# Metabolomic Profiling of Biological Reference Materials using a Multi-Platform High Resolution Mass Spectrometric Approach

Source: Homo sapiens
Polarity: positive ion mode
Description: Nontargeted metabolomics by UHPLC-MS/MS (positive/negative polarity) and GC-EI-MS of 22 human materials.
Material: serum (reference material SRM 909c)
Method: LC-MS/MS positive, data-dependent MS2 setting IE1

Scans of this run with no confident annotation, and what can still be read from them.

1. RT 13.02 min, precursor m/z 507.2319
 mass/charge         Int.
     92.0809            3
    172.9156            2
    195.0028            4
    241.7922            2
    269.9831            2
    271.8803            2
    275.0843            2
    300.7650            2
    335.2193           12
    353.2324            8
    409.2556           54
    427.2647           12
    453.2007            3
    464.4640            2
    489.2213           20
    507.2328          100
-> Losses from the precursor: H2O to 489.2213, HPO3 to 427.2647, H3PO4 to 409.2556. Formula: undetermined. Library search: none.

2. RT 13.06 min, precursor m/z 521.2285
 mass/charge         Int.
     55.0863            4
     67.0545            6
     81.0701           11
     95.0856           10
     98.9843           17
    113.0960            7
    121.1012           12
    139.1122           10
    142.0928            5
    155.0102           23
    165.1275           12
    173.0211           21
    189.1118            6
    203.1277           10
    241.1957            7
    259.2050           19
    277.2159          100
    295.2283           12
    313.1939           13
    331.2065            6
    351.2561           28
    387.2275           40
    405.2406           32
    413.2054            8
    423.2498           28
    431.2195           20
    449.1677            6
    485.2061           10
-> Fragments with one fitting formula: 165.1275 C11H17O+, 139.1122 C9H15O+, 121.1012 C9H13+, 113.0960 C7H13O+, 95.0856 C7H11+, 81.0701 C6H9+, 67.0545 C5H7+. Ranked ion formulas (unconfirmed): C24H38N2NaO7S+ 0.16. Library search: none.

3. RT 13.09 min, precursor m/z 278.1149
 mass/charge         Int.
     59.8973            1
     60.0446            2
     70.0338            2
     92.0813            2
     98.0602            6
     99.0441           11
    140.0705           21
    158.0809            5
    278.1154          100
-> Ranked ion formulas (unconfirmed): C11H21NO5P+ 0.55. If right, neutral C11H20NO5P, [M+H]+. If C11H21NO5P+: assigned ions: 140.0705 C7H10NO2+, 99.0441 C5H7O2+, 98.0602 C5H8NO+, 60.0446 C2H6NO+. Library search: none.
